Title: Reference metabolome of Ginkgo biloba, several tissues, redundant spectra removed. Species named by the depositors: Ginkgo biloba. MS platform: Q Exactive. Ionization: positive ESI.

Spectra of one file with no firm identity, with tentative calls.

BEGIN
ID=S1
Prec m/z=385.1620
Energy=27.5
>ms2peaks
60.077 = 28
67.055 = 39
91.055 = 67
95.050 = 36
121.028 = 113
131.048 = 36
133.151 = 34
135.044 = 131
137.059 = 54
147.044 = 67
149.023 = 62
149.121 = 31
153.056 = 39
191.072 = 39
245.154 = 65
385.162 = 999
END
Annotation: Tentative composition C20H26NaO6+.

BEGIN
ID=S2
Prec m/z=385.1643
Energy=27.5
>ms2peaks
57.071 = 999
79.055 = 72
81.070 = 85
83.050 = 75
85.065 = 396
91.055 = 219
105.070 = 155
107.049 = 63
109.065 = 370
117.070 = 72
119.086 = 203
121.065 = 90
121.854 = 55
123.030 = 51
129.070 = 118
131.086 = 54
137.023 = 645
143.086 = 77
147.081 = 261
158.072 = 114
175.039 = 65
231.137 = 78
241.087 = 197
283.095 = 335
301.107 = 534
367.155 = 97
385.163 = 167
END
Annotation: Assigned ions: 137.023 C7H5O3+, 57.071 C4H9+. Tentative composition C22H25O6+.

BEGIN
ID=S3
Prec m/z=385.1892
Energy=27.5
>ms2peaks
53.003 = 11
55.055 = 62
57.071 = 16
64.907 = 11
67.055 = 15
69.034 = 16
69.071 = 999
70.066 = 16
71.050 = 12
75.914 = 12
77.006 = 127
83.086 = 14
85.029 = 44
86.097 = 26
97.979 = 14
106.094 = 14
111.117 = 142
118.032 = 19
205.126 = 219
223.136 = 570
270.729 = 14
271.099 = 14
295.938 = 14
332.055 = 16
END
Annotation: Losses from the precursor: C6H10O5 to 223.136, C6H12O6 to 205.126. Small ions: 111.117 C8H15+.

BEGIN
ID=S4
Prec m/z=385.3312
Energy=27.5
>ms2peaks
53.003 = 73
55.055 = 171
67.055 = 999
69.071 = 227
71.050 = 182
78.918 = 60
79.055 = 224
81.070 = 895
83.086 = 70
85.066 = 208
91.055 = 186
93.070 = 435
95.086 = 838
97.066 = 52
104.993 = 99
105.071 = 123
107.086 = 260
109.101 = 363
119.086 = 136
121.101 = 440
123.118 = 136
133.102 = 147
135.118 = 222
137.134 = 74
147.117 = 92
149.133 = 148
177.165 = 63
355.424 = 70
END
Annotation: Ion C23H45O4+, likely [M+H]+ of C23H44O4; structure open. Likely class: Fatty Acyls.

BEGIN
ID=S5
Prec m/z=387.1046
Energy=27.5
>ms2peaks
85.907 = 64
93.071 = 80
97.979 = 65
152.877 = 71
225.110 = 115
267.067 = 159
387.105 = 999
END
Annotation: Tentative composition C18H20NaO8+.

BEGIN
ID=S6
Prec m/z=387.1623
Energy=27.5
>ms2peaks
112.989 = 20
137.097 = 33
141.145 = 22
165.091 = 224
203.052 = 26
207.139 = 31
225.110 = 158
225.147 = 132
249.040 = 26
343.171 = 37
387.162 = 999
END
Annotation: Tentative composition C16H28NaO9+.

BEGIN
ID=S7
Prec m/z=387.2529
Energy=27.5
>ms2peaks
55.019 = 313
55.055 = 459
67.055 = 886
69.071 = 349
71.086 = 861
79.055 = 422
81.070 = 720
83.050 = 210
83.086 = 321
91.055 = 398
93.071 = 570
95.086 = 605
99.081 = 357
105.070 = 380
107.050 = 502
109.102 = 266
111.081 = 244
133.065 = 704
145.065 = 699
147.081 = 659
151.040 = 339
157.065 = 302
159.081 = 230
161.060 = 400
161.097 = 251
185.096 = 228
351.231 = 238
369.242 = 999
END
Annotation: Fragment formulas: 369.242 C24H33O3+, 145.065 C10H9O+, 133.065 C9H9O+, 81.070 C6H9+, 71.086 C5H11+, 67.055 C5H7+. Ion C24H35O4+, likely [M+H]+ of C24H34O4; structure open.
Chance of each structure for C24H34O4 [M+H]+: CCCCCC(=O)C=CC=CCCCCCCCc1cccc(O)c1C(=O)O (in silico) (0.13) | other (0.87)

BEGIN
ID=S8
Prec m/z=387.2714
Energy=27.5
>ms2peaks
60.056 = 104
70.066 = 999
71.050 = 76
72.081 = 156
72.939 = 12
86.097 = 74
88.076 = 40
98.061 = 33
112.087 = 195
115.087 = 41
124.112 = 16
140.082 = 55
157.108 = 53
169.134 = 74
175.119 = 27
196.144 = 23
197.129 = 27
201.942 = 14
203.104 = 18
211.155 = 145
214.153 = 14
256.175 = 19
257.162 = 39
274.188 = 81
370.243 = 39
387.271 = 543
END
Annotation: Ion C17H35N6O4+, likely [M+H]+ of C17H34N6O4; structure open. Likely class: Polypeptides.
Chance of each structure for C17H34N6O4 [M+H]+: Arg-Val-Ile, CCC(C)C(NC(=O)C(NC(=O)C(N)CCCN=C(N)N)C(C)C)C(=O)O (0.17) | Arg-Val-Leu, CC(C)CC(NC(=O)C(NC(=O)C(N)CCCN=C(N)N)C(C)C)C(=O)O (0.09) | other (0.74)

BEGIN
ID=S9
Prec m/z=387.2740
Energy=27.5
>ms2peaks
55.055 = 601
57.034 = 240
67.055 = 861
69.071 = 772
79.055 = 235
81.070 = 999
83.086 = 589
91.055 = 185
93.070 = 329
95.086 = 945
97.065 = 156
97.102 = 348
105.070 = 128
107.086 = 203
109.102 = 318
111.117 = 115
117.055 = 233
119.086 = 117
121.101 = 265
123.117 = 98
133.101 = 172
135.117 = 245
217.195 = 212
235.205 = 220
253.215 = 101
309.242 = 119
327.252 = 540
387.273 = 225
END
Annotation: Ion C21H39O6+, likely [M+H]+ of C21H38O6; structure open.

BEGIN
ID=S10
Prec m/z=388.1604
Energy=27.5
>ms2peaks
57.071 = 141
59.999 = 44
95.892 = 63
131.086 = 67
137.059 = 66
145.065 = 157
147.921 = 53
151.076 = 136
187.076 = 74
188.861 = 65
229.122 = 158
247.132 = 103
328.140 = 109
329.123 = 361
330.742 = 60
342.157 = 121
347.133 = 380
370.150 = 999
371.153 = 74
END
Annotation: Tentative composition C17H26NO9+.

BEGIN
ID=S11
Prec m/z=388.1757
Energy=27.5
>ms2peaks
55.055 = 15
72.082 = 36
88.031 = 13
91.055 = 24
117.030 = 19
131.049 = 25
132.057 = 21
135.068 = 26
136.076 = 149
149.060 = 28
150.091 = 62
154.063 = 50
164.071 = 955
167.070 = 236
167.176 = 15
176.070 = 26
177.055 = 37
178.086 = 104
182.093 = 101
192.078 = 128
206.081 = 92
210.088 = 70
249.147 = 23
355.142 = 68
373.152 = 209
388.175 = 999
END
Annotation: Ion C21H26NO6+, likely [M+H]+ of C21H25NO6; structure open.

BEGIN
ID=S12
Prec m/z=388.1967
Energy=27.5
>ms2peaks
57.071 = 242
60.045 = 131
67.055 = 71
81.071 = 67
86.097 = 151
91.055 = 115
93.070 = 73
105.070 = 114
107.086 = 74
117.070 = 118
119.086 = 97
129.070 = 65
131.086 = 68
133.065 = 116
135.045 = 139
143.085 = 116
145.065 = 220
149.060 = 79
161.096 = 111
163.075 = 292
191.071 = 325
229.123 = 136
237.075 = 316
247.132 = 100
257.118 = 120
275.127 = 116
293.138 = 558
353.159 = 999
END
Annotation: Tentative composition C18H30NO8+.

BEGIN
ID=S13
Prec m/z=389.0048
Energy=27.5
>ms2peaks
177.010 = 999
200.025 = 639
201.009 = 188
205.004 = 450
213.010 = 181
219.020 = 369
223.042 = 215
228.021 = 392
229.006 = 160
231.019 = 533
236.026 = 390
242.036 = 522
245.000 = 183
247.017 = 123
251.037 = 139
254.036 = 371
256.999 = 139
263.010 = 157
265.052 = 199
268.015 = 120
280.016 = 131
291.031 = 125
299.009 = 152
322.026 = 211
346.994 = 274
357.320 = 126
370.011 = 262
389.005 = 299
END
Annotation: Candidate ion formulas, none certain: C14H10N2NaO8S+ 0.33. Losses from the precursor: C2H2O to 346.994.

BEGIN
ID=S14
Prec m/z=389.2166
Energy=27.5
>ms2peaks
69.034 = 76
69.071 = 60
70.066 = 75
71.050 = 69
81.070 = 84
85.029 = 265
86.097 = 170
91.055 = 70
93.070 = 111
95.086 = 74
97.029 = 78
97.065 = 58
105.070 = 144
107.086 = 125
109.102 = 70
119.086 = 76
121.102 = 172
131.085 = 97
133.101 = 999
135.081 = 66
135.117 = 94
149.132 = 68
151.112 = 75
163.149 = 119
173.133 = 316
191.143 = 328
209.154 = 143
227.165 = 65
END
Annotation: Losses from the precursor: C6H12O6 to 209.154. Small ions: 173.133 C13H17+, 133.101 C10H13+, 121.102 C9H13+, 86.097 C5H12N+, 85.029 C4H5O2+.

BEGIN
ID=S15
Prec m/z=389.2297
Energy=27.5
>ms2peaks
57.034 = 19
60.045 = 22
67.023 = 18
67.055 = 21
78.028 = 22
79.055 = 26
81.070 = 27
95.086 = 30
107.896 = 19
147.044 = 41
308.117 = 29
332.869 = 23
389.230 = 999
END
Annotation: Tentative composition C21H34NaO5+.

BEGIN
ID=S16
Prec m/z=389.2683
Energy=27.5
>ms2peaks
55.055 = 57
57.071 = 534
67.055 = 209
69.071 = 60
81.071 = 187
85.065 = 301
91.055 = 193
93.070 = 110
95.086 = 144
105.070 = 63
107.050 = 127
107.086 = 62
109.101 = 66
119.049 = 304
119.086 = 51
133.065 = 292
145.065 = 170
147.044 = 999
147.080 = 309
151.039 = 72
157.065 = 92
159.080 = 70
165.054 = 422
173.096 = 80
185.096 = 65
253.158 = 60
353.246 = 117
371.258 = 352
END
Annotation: Peaks explained: 147.044 C9H7O2+, 57.071 C4H9+. Ion C24H37O4+, likely [M+H]+ of C24H36O4; structure open.
Chance of each structure for C24H36O4 [M+H]+: CCCCC(=O)CCCC=CCCCCCCCc1cccc(O)c1C(=O)O (in silico) (0.17) | CCCC(O)CC=CCC=CCCCCCCCc1cccc(O)c1C(=O)O (0.08) | other (0.75)

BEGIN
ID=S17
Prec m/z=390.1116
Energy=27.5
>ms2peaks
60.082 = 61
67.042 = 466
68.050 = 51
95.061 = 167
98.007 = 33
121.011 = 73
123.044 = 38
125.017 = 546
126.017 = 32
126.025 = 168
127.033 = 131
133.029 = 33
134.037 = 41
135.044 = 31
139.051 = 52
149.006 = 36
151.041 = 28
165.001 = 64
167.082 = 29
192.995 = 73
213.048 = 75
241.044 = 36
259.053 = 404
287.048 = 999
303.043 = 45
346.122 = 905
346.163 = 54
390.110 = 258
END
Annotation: Main product ions: 346.122 C17H20N3O3S+, 287.048 C14H11N2O3S+. Tentative composition C18H20N3O5S+.

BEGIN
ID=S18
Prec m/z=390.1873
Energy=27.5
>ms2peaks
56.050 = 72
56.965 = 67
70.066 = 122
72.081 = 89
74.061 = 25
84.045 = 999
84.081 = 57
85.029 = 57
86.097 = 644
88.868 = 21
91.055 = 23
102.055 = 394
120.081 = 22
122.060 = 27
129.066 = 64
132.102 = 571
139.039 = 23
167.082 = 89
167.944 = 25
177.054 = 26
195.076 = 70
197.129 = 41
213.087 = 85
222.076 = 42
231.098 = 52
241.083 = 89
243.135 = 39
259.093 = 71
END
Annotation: [M+H]+ of C16H27N3O8; a weak lead is Glu-Glu-Leu, CC(C)CC(NC(=O)C(CCC(=O)O)NC(=O)C(N)CCC(=O)O)C(=O)O or something close to it. Likely class: Polypeptides.
Chance of each structure for C16H27N3O8 [M+H]+: Glu-Glu-Leu, CC(C)CC(NC(=O)C(CCC(=O)O)NC(=O)C(N)CCC(=O)O)C(=O)O (0.30) | Glu-Glu-Ile, CCC(C)C(NC(=O)C(CCC(=O)O)NC(=O)C(N)CCC(=O)O)C(=O)O (0.05) | other (0.65)

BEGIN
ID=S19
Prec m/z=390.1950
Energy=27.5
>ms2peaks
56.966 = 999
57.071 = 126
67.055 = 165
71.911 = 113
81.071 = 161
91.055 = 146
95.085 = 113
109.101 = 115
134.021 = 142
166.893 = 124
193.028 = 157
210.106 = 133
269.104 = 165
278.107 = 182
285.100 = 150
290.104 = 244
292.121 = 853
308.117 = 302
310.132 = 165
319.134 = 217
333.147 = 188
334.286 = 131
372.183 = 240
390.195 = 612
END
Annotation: Small ions: 109.101 C8H13+, 95.085 C7H11+, 91.055 C7H7+.
